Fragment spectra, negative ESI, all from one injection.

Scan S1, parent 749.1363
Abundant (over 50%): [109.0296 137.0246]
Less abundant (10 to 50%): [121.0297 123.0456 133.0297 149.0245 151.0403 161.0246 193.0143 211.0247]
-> Ion formula probably C36H29O18-. (p = 0.65). Collision energy 27.5.
Peaks:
m/z 109.0296 C6H5O2-
m/z 121.0297 C7H5O2-
m/z 123.0456 C7H7O2-
m/z 133.0297 C8H5O2-
m/z 137.0246 C7H5O3-
m/z 149.0245 C8H5O3-
m/z 151.0403 C8H7O3-
m/z 161.0246 C9H5O3-
m/z 193.0143 C9H5O5-
m/z 211.0247 C9H7O6-

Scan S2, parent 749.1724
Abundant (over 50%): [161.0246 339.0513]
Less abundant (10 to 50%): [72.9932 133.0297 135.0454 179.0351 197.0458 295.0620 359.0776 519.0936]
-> Likely formula C37H34O17 ([M-H]-, ion C37H33O17-). (p = 0.83). Collision energy 27.5.
Peaks:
m/z 72.9932 C2HO3-
m/z 133.0297 C8H5O2-
m/z 135.0454 C8H7O2-
m/z 161.0246 C9H5O3-
m/z 179.0351 C9H7O4-
m/z 197.0458 C9H9O5-
m/z 295.0620 C17H11O5-
m/z 339.0513 C18H11O7-
m/z 359.0776 C18H15O8-
m/z 519.0936 C27H19O11-

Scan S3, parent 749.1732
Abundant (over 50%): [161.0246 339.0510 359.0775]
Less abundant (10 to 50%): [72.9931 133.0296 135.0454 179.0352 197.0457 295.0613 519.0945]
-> Likely formula C37H34O17 ([M-H]-, ion C37H33O17-). (p = 0.83). Collision energy 27.5.
Peaks:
m/z 72.9931 C2HO3-
m/z 133.0296 C8H5O2-
m/z 135.0454 C8H7O2-
m/z 161.0246 C9H5O3-
m/z 179.0352 C9H7O4-
m/z 197.0457 C9H9O5-
m/z 295.0613 C17H11O5-
m/z 339.0510 C18H11O7-
m/z 359.0775 C18H15O8-
m/z 519.0945 C27H19O11-

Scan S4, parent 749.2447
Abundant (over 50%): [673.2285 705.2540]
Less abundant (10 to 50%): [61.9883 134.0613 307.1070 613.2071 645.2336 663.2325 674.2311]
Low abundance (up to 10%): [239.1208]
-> Unassigned. Collision energy 27.5.

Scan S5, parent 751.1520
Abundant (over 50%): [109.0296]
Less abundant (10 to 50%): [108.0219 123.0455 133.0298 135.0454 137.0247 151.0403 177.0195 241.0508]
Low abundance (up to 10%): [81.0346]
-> Ion formula probably C36H31O18-. (p = 0.84). Collision energy 27.5.
Peaks:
m/z 81.0346 C5H5O-
m/z 108.0219 C6H4O2-•
m/z 109.0296 C6H5O2-
m/z 123.0455 C7H7O2-
m/z 133.0298 C8H5O2-
m/z 135.0454 C8H7O2-
m/z 137.0247 C7H5O3-
m/z 151.0403 C8H7O3-
m/z 177.0195 C9H5O4-
m/z 241.0508 C14H9O4-

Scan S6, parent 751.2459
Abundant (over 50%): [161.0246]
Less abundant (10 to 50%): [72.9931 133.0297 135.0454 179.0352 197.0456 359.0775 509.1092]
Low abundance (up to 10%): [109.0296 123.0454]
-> Ion formula probably C35H43O18-. (p = 0.87). Collision energy 27.5.
Peaks:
m/z 72.9931 C2HO3-
m/z 109.0296 C6H5O2-
m/z 123.0454 C7H7O2-
m/z 133.0297 C8H5O2-
m/z 135.0454 C8H7O2-
m/z 161.0246 C9H5O3-
m/z 179.0352 C9H7O4-
m/z 197.0456 C9H9O5-
m/z 359.0775 C18H15O8-

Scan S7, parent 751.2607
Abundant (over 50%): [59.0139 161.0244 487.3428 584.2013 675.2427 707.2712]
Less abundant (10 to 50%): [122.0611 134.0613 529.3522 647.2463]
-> Precursor loses CO2 to 707.2712. Low-mass fragments fit 122.0611 C7H8NO-, 59.0139 C2H3O2-. Collision energy 27.5.

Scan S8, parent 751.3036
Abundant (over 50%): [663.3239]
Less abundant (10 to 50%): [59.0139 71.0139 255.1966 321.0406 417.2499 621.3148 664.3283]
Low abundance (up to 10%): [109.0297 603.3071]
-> Low-mass fragments fit 109.0297 C6H5O2-, 71.0139 C3H3O2-, 59.0139 C2H3O2-. Collision energy 27.5.

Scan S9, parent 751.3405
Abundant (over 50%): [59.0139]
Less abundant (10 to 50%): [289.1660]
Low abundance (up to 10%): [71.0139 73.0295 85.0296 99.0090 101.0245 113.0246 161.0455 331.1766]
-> Ion formula probably C34H55O18-. (p = 0.77). Collision energy 27.5.
Peaks:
m/z 59.0139 C2H3O2-
m/z 71.0139 C3H3O2-
m/z 85.0296 C4H5O2-
m/z 101.0245 C4H5O3-
m/z 113.0246 C5H5O3-
m/z 289.1660 C14H25O6-

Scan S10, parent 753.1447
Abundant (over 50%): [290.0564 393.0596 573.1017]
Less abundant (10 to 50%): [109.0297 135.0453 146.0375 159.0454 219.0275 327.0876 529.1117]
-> Formula candidates: C32H34O19P-, score 0.33. Low-mass fragments fit 109.0297 C6H5O2-. Collision energy 27.5.

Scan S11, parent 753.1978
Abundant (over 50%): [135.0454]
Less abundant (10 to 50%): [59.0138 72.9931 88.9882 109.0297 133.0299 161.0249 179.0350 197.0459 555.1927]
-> Low-mass fragments fit 109.0297 C6H5O2-, 72.9931 C2HO3-, 59.0138 C2H3O2-. Collision energy 27.5.

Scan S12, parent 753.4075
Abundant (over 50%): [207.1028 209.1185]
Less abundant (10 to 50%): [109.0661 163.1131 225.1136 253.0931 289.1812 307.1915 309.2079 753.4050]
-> Likely formula C39H62O14 ([M-H]-, ion C39H61O14-). (p = 0.75). Collision energy 27.5.
Peaks:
m/z 109.0661 C7H9O-
m/z 163.1131 C11H15O-
m/z 207.1028 C12H15O3-
m/z 209.1185 C12H17O3-
m/z 225.1136 C12H17O4-
m/z 253.0931 C9H17O8-
m/z 289.1812 C18H25O3-
m/z 307.1915 C18H27O4-
m/z 309.2079 C18H29O4-
m/z 753.4050 precursor

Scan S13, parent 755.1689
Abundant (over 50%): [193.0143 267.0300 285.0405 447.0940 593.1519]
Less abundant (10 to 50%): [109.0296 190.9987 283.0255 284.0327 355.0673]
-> Ion formula probably C32H35O21-. (p = 0.58). Collision energy 27.5.
Peaks:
m/z 109.0296 C6H5O2-
m/z 193.0143 C9H5O5-
m/z 284.0327 C15H8O6-•
m/z 285.0405 C15H9O6-
m/z 355.0673 C15H15O10-
m/z 447.0940 C21H19O11-
m/z 593.1519 C27H29O15-

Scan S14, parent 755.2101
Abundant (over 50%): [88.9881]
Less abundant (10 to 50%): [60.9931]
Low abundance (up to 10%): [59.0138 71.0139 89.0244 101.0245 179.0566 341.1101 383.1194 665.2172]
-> Formula candidates: C26H43O25-, score 0.87; C27H39N4O21-, score 0.09. Assuming C26H43O25-: assigned ions: 665.2172 C24H41O21-, 383.1194 C14H23O12-, 101.0245 C4H5O3-, 89.0244 C3H5O3-, 88.9881 C2HO4-, 71.0139 C3H3O2-, 60.9931 CHO3-, 59.0138 C2H3O2-. Collision energy 27.5.

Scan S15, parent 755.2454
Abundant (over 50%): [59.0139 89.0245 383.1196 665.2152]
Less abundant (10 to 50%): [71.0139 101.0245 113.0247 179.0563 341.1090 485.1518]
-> Likely formula C26H46O22 ([M+HCOO]-, ion C27H47O24-). (p = 0.74). Collision energy 27.5.
Peaks:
m/z 59.0139 C2H3O2-
m/z 71.0139 C3H3O2-
m/z 89.0245 C3H5O3-
m/z 101.0245 C4H5O3-
m/z 113.0247 C5H5O3-
m/z 179.0563 C6H11O6-
m/z 341.1090 C12H21O11-
m/z 383.1196 C14H23O12-
m/z 485.1518 C18H29O15-
m/z 665.2152 C24H41O21-

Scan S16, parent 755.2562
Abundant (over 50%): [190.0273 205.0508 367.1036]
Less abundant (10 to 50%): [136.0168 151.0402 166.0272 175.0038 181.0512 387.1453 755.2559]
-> Ion formula probably C38H43O16-. (p = 0.84). Collision energy 27.5.
Peaks:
m/z 136.0168 C7H4O3-•
m/z 151.0402 C8H7O3-
m/z 166.0272 C8H6O4-•
m/z 181.0512 C9H9O4-
m/z 190.0273 C10H6O4-•
m/z 205.0508 C11H9O4-
m/z 367.1036 C17H19O9-
m/z 387.1453 C21H23O7-
m/z 755.2559 precursor

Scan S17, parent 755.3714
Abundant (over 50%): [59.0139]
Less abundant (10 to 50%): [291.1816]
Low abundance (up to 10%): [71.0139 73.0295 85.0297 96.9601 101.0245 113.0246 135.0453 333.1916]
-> Ion formula probably C34H59O18-. (p = 0.78). Collision energy 27.5.
Peaks:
m/z 59.0139 C2H3O2-
m/z 71.0139 C3H3O2-
m/z 101.0245 C4H5O3-
m/z 291.1816 C14H27O6-
m/z 333.1916 C16H29O7-

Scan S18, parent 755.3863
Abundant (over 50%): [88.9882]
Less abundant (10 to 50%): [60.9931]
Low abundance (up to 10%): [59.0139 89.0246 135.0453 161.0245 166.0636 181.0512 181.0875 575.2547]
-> Formula candidates: C38H59O15-, score 0.85. Top candidate: [M-H]- of C38H60O15. Assuming C38H59O15-: main product ions: 89.0246 C3H5O3-, 88.9882 C2HO4-, 60.9931 CHO3-. Collision energy 27.5.

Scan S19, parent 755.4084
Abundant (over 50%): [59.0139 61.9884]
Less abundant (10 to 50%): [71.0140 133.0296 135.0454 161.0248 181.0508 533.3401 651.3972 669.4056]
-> Formula candidates: C36H59N4O13-, score 0.12. Low-mass fragments fit 71.0140 C3H3O2-, 59.0139 C2H3O2-. Collision energy 27.5.

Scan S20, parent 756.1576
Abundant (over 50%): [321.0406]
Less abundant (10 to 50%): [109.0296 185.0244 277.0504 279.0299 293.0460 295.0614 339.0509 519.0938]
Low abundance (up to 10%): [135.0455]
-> Low-mass fragments fit 109.0296 C6H5O2-. Collision energy 27.5.

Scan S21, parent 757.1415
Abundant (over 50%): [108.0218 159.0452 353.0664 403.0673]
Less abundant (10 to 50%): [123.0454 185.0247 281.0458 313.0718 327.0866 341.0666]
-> Formula candidates: C38H29O17-, score 0.74. Top candidate: [M-H]- of C38H30O17. Assuming C38H29O17-: main product ions: 403.0673 C19H15O10-, 353.0664 C19H13O7-, 341.0666 C18H13O7-, 313.0718 C17H13O6-, 281.0458 C16H9O5-, 159.0452 C10H7O2-, 123.0454 C7H7O2-. Collision energy 27.5.

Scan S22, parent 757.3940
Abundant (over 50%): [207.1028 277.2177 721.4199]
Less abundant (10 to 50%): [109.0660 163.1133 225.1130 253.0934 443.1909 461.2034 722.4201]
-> Precursor loses HCl to 721.4199. Low-mass fragments fit 163.1133 C11H15O-, 109.0660 C7H9O-. Collision energy 27.5.

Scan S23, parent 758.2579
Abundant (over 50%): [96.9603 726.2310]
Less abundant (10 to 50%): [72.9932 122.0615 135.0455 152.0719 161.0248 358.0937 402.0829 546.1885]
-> Formula candidates: C40H44N3O8S2-, score 0.14. Low-mass fragments fit 152.0719 C8H10NO2-, 122.0615 C7H8NO-, 72.9932 C2HO3-. Collision energy 27.5.

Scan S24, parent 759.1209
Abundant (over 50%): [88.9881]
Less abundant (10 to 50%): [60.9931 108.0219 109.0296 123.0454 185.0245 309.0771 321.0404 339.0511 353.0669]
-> Formula candidates: C37H27O18-, score 0.87. Top candidate: [M-H]- of C37H28O18. Assuming C37H27O18-: assigned ions: 353.0669 C19H13O7-, 339.0511 C18H11O7-, 309.0771 C18H13O5-, 123.0454 C7H7O2-, 109.0296 C6H5O2-, 88.9881 C2HO4-, 60.9931 CHO3-. Collision energy 27.5.

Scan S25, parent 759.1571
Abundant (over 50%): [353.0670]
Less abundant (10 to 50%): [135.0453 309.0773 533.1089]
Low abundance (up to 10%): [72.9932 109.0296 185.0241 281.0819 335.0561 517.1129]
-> Ion formula probably C38H31O17-. (p = 0.85). Collision energy 27.5.
Peaks:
m/z 72.9932 C2HO3-
m/z 109.0296 C6H5O2-
m/z 135.0453 C8H7O2-
m/z 281.0819 C17H13O4-
m/z 309.0773 C18H13O5-
m/z 335.0561 C19H11O6-
m/z 353.0670 C19H13O7-
m/z 533.1089 C28H21O11-

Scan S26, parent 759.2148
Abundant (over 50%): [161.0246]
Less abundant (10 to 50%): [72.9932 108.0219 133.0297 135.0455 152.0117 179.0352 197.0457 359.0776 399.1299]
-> Ion formula probably C36H39O18-. (p = 0.64). Collision energy 27.5.
Peaks:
m/z 72.9932 C2HO3-
m/z 108.0219 C6H4O2-•
m/z 133.0297 C8H5O2-
m/z 135.0455 C8H7O2-
m/z 152.0117 C7H4O4-•
m/z 161.0246 C9H5O3-
m/z 179.0352 C9H7O4-
m/z 197.0457 C9H9O5-
m/z 359.0776 C18H15O8-
m/z 399.1299 C18H23O10-

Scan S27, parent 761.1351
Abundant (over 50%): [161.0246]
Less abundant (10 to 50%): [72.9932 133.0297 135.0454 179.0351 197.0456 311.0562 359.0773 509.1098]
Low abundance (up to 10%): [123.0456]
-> Likely formula C37H30O18 ([M-H]-, ion C37H29O18-). (p = 0.74). Collision energy 27.5.
Peaks:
m/z 72.9932 C2HO3-
m/z 123.0456 C7H7O2-
m/z 133.0297 C8H5O2-
m/z 135.0454 C8H7O2-
m/z 161.0246 C9H5O3-
m/z 179.0351 C9H7O4-
m/z 197.0456 C9H9O5-
m/z 311.0562 C17H11O6-
m/z 359.0773 C18H15O8-
m/z 509.1098 C26H21O11-

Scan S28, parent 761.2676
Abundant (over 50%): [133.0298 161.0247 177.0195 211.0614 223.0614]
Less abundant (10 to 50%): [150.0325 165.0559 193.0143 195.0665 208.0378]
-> Not annotated. Collision energy 27.5.

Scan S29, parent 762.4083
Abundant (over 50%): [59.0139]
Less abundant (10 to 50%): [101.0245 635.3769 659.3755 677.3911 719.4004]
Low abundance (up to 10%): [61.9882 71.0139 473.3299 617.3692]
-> Low-mass fragments fit 101.0245 C4H5O3-, 71.0139 C3H3O2-, 59.0139 C2H3O2-. Collision energy 27.5.

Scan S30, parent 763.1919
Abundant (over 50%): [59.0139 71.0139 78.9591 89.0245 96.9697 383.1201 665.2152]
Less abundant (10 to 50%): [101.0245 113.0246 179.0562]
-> Precursor loses H3PO4 to 665.2152. Low-mass fragments fit 113.0246 C5H5O3-, 101.0245 C4H5O3-, 89.0245 C3H5O3-, 71.0139 C3H3O2-, 59.0139 C2H3O2-. Often a marker: 113.0246 (hexuronic acid or hexose fragment), 89.0245 (lactate); isomers are possible. Collision energy 27.5.

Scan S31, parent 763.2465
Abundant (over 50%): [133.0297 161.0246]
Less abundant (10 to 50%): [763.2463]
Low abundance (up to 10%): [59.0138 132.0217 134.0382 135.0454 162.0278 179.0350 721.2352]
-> Ion formula probably C36H43O18-. (p = 0.52). Collision energy 27.5.
Peaks:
m/z 59.0138 C2H3O2-
m/z 133.0297 C8H5O2-
m/z 135.0454 C8H7O2-
m/z 161.0246 C9H5O3-
m/z 179.0350 C9H7O4-
m/z 763.2463 precursor

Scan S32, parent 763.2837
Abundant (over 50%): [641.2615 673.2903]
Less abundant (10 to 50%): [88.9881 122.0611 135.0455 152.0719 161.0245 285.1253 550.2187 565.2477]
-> Low-mass fragments fit 152.0719 C8H10NO2-, 122.0611 C7H8NO-. Collision energy 27.5.

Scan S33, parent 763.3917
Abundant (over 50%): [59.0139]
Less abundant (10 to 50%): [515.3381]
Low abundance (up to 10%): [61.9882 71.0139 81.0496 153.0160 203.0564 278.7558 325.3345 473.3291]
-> Ion formula probably C40H59O14-. (p = 0.70). Collision energy 27.5.
Peaks:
m/z 59.0139 C2H3O2-
m/z 71.0139 C3H3O2-
m/z 515.3381 C31H47O6-

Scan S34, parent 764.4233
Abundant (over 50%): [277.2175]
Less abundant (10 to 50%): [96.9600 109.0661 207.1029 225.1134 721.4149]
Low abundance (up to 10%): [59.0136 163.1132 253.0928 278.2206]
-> Low-mass fragments fit 163.1132 C11H15O-, 109.0661 C7H9O-, 59.0136 C2H3O2-. Collision energy 27.5.
